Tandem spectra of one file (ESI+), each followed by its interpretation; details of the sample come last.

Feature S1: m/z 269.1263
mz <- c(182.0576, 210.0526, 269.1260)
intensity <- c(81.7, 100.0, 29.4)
ion <- c("C10H9NNaO+ loss of C4H9NO", "C11H9NNaO2+ loss of C3H9N", "C14H18N2NaO2+ precursor")
Result: Tentatively Hypaphorine, C[N+](C)(C)C(Cc1c[nH]c2ccccc12)C(=O)O (C14H18N2O2, [M+Na]+). Observed at 0.6 min.
Chance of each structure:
  0.51 Hypaphorine, C[N+](C)(C)C(Cc1c[nH]c2ccccc12)C(=O)O as [M+Na]+
  0.16 3-(1H-indol-3-yl)-2-(propylamino)propanoic acid, CCCNC(Cc1c[nH]c2ccccc12)C(=O)O as [M+Na]+
  0.04 3-(1H-indol-3-yl)-2-(propan-2-ylamino)propanoic acid, CC(C)NC(Cc1c[nH]c2ccccc12)C(=O)O as [M+Na]+
  0.29 something else

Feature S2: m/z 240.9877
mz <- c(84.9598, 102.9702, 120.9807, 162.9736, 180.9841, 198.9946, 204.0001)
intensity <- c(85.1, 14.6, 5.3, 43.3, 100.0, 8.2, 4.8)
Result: Likely inorganic or metal-containing ion. This scan alone may not settle the call. Observed at 0.7 min.

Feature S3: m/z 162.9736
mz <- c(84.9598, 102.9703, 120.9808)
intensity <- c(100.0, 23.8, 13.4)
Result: Likely inorganic or metal-containing ion. Observed at 0.7 min.

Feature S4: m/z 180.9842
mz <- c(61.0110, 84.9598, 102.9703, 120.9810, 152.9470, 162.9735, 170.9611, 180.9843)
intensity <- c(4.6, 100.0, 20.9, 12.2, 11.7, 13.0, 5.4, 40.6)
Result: Likely inorganic or metal-containing ion. Observed at 0.8 min.

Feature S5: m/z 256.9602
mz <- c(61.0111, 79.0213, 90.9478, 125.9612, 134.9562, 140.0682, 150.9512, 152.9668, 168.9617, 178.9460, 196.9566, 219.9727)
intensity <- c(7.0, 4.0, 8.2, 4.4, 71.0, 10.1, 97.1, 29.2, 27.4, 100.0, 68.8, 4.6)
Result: Likely inorganic or metal-containing ion. Observed at 0.8 min.

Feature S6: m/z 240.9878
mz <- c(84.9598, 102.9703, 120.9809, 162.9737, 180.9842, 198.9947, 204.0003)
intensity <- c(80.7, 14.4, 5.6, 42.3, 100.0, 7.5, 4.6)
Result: Likely inorganic or metal-containing ion. This scan alone may not settle the call. Observed at 1.0 min.

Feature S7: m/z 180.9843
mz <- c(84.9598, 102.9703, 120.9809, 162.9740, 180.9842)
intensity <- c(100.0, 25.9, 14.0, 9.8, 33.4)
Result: Likely calcium adduct ion: CaC3H9O4S+. Observed at 1.0 min.

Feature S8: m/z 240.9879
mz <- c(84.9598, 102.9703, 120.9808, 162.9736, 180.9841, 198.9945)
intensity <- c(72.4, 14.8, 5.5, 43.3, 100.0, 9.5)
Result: Likely inorganic or metal-containing ion. This scan alone may not settle the call. Observed at 1.2 min.

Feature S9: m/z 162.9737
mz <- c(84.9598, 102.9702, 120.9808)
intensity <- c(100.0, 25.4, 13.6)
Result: Likely inorganic or metal-containing ion. Observed at 1.2 min.

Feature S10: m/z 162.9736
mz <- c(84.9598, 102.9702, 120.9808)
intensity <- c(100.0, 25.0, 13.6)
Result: Likely inorganic or metal-containing ion. Observed at 1.5 min.

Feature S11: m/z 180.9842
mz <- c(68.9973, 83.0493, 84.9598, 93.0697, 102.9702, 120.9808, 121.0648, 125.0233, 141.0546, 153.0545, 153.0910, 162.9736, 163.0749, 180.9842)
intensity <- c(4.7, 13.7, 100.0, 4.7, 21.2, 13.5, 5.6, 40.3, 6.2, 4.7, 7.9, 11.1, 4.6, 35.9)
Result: Likely calcium adduct ion: CaC3H9O4S+. Observed at 1.5 min.

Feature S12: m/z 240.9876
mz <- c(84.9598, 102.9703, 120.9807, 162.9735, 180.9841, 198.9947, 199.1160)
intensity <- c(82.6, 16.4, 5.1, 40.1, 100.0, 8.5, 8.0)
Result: Likely inorganic or metal-containing ion. Observed at 1.7 min.

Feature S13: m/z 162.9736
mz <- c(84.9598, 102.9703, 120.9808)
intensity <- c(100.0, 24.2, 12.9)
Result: Likely inorganic or metal-containing ion. Observed at 1.7 min.

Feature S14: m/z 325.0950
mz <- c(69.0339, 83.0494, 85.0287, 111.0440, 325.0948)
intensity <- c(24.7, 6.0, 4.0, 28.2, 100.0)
ion <- c("C4H5O+", "C5H7O+", "C4H5O2+", "C6H7O2+", "C16H18KN2O3+ precursor")
Result: Likely formula C16H18N2O3 ([M+K]+, ion C16H18KN2O3+). This ion alone may not settle the call. Observed at 1.9 min.

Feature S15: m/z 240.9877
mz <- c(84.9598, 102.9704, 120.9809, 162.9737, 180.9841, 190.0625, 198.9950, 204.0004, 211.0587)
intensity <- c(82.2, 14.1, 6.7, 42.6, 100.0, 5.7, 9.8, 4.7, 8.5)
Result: Likely inorganic or metal-containing ion. Observed at 2.0 min.

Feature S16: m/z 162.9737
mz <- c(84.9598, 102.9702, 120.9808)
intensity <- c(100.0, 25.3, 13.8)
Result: Likely inorganic or metal-containing ion. Observed at 2.2 min.

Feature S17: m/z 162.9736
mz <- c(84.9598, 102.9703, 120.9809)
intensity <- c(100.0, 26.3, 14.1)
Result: Likely calcium adduct ion: CaC3H7O3S+. Observed at 2.8 min.

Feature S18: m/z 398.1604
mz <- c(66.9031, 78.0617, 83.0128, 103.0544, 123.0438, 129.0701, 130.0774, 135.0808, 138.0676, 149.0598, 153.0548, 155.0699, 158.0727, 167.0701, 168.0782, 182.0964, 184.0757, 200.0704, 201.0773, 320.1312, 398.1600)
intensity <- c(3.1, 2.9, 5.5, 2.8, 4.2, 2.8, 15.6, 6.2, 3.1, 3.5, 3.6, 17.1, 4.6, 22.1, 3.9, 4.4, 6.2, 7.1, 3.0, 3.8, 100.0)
ion <- c(NA, NA, "C4H3O2+", "C8H7+", "C7H7O2+", "C10H9+", "C10H10+•", "C9H11O+", "C8H10O2+•", "C9H9O2+", "C8H9O3+", "C8H11O3+", "C11H10O+•", "C9H11O3+", "C9H12O3+•", "C13H12N+", "C12H10NO+", "C12H10NO2+", NA, NA, "C22H24NO6+ precursor")
Result: Tentatively COc1oc(C2CC(=CC(C)=Cc3ccc([N+](=O)[O-])cc3)CO2)c(C)c(=O)c1C (C22H23NO6, [M+H]+). Observed at 10.4 min.
Chance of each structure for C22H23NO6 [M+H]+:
  0.70 COc1oc(C2CC(=CC(C)=Cc3ccc([N+](=O)[O-])cc3)CO2)c(C)c(=O)c1C
  0.30 something else

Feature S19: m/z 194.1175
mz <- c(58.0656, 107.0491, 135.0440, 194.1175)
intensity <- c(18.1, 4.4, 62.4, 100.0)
ion <- c("C3H8N+", "C7H7O+ loss of C4H9NO", "C8H7O2+ loss of C3H9N", "C11H16NO2+ precursor")
Result: Tentatively (4-carboxyphenyl)methyl-trimethylazanium, C[N+](C)(C)Cc1ccc(C(=O)O)cc1 (C11H16NO2, [M]+). Observed at 10.4 min.
Chance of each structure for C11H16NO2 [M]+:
  0.58 (4-carboxyphenyl)methyl-trimethylazanium, C[N+](C)(C)Cc1ccc(C(=O)O)cc1
  0.06 (3-carboxyphenyl)methyl-trimethylazanium, C[N+](C)(C)Cc1cccc(C(=O)O)c1
  0.36 something else

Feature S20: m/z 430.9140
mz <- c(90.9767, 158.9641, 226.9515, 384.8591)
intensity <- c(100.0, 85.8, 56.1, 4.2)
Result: Likely salt cluster ion: C6H6O12Na7+. Observed at 17.2 min.

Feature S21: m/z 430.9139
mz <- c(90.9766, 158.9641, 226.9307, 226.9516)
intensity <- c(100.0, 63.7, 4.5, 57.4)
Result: Likely salt cluster ion: C6H6O12Na7+. Observed at 17.8 min.

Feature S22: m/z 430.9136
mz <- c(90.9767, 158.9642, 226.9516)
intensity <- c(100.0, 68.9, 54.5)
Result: Likely salt cluster ion: C6H6O12Na7+. Observed at 18.0 min.

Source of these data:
Mass spectrometer: Q Exactive
Study design: A library of natural product samples arranged in multi-well plates was profiled by LC-MS/MS in positive mode on a Q Exactive for GNPS spectral library building. No treatment comparison is designed.
Preparation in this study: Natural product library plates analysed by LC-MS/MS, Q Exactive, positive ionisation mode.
Method: Q Exactive, positive mode
Material: natural product library plate
Title: NIH NPAC ACONN Natural Products - Q-Exactive - Positive
Tags: Natural Products
